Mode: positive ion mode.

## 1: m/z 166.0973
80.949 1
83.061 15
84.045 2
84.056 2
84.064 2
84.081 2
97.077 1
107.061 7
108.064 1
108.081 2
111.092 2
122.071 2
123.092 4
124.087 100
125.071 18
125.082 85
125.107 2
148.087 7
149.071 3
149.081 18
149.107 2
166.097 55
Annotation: Likely formula C8H11N3O ([M+H]+, ion C8H12N3O+). Eluted at 464 s.
Annotated peaks: 83.061 C4H7N2+ loss of C4H5NO; 107.061 C6H7N2+ loss of C2H5NO; 124.087 C6H10N3+ loss of C2H2O; 125.071 C6H9N2O+ loss of C2H3N; 148.087 C8H10N3+ loss of H2O; 166.097 C8H12N3O+ (precursor)
Possible structures for C8H11N3O [M+H]+ (probability): N-(2,5-dimethylpyrimidin-4-yl)acetamide, CC(=O)Nc1nc(C)ncc1C (in silico) (9%); CC(=O)Nc1cnc(C)nc1C (in silico) (4%); CC(=O)Nc1nc(C)cnc1C (in silico) (4%); not listed (83%)

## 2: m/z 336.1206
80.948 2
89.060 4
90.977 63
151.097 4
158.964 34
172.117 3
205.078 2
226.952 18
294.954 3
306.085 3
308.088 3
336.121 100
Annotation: Fragments with one fitting formula: 151.097 C6H15O4+, 89.060 C4H9O2+. Formula: undetermined. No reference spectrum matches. Eluted at 413 s.

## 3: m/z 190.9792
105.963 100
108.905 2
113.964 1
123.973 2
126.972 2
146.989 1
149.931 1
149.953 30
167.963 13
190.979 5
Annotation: Reads as inorganic or metal-containing ion. Eluted at 484 s.

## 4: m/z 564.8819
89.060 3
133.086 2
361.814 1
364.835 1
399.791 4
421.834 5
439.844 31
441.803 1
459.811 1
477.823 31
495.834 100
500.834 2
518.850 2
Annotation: Reads as inorganic or metal-containing ion. Eluted at 399 s.

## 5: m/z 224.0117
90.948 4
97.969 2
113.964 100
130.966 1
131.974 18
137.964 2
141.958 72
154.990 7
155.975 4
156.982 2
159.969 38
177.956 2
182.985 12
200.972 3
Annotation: Reads as inorganic or metal-containing ion. Eluted at 485 s.

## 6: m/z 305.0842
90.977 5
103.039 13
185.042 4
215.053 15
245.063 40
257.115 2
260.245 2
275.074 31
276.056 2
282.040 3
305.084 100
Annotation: Ion formula probably C10H18NaO9+. Eluted at 446 s.
Annotated peaks: 103.039 C4H7O3+; 185.042 C6H10NaO5+; 215.053 C7H12NaO6+ loss of C3H6O3; 245.063 C8H14NaO7+ loss of C2H4O2; 275.074 C9H16NaO8+ loss of CH2O; 305.084 C10H18NaO9+ (precursor)

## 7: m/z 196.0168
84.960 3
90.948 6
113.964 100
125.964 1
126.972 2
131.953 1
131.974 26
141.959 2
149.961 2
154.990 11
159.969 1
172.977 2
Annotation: Reads as inorganic or metal-containing ion. Eluted at 484 s.

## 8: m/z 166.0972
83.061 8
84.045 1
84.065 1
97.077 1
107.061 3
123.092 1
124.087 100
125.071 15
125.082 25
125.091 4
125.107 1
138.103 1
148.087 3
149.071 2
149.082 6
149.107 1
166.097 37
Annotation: Likely formula C8H11N3O ([M+H]+, ion C8H12N3O+). Eluted at 407 s.
Annotated peaks: 83.061 C4H7N2+ loss of C4H5NO; 124.087 C6H10N3+ loss of C2H2O; 125.071 C6H9N2O+ loss of C2H3N; 166.097 C8H12N3O+ (precursor)
Possible structures for C8H11N3O [M+H]+ (probability): N-(2,5-dimethylpyrimidin-4-yl)acetamide, CC(=O)Nc1nc(C)ncc1C (in silico) (9%); CC(=O)Nc1cnc(C)nc1C (in silico) (4%); CC(=O)Nc1nc(C)cnc1C (in silico) (4%); not listed (83%)

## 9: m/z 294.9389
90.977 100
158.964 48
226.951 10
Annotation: Reads as inorganic or metal-containing ion. Eluted at 458 s.

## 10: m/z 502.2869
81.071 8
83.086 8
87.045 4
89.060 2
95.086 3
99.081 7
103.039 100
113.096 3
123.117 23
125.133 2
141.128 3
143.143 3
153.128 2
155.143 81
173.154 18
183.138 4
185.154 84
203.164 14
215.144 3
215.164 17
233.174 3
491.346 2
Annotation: Likely formula C21H40O12 ([M+NH4]+, ion C21H44NO12+). Eluted at 403 s.
Annotated peaks: 81.071 C6H9+; 83.086 C6H11+; 87.045 C4H7O2+; 99.081 C6H11O+; 103.039 C4H7O3+; 123.117 C9H15+; 155.143 C10H19O+; 173.154 C10H21O2+; 183.138 C11H19O2+; 185.154 C11H21O2+; 203.164 C11H23O3+; 215.164 C12H23O3+

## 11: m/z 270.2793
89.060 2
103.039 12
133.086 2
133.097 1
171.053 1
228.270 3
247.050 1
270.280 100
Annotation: Ion formula probably C17H36NO+. This spectrum alone may not be enough to confirm it. Eluted at 411 s.

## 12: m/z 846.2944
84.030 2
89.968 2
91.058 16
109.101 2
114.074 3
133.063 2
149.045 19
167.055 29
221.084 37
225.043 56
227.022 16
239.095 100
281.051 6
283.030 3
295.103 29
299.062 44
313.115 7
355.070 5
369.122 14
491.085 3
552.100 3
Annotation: Reads as siloxane background ion. Eluted at 468 s.

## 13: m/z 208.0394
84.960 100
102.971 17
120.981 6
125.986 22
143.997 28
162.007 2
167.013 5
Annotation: Reads as calcium adduct ion (CaC7H10N3O2+). Eluted at 486 s.

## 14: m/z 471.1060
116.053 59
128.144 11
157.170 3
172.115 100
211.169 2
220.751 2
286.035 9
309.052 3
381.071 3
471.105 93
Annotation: Reads as aluminium adduct ion (AlC17H25O12Na+). Eluted at 412 s.

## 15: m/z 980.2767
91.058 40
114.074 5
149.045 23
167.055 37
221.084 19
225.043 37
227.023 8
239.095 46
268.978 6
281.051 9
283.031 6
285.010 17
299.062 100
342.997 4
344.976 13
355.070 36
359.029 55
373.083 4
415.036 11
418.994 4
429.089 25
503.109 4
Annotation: Reads as siloxane background ion. Eluted at 414 s.

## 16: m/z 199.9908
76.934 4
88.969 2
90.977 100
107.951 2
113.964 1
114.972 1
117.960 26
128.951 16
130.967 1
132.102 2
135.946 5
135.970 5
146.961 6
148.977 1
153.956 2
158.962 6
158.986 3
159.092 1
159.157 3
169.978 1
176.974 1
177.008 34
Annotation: Reads as inorganic or metal-containing ion. Eluted at 483 s.

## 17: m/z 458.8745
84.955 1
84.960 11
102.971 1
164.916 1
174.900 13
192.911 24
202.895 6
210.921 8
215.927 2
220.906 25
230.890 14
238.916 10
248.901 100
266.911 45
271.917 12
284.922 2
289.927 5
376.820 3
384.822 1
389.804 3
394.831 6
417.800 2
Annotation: Reads as inorganic or metal-containing ion. Eluted at 487 s.

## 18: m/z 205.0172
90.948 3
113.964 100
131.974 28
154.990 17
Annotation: Reads as inorganic or metal-containing ion. Eluted at 485 s.

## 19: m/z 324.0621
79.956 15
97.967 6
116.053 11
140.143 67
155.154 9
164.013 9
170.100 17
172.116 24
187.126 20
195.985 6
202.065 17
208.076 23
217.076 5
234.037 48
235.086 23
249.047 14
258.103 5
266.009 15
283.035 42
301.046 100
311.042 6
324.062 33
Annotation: Formula: undetermined. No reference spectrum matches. Eluted at 477 s.

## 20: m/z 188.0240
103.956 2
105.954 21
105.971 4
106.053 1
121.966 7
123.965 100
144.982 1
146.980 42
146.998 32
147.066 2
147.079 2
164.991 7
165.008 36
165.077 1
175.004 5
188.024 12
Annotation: Reads as iron adduct ion (FeC5H12N2O2+). Eluted at 389 s.

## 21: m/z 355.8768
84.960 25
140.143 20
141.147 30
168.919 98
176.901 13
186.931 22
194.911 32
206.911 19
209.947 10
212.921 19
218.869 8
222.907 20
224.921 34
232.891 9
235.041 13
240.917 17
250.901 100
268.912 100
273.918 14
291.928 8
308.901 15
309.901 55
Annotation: Reads as inorganic or metal-containing ion. Eluted at 486 s.

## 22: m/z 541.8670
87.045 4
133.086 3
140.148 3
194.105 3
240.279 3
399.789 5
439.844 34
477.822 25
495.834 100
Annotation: Reads as inorganic or metal-containing ion. Eluted at 400 s.

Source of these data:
Instrument: Q Exactive
Preparation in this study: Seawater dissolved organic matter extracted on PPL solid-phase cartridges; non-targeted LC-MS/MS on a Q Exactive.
Sample: run type: pooled QC
Data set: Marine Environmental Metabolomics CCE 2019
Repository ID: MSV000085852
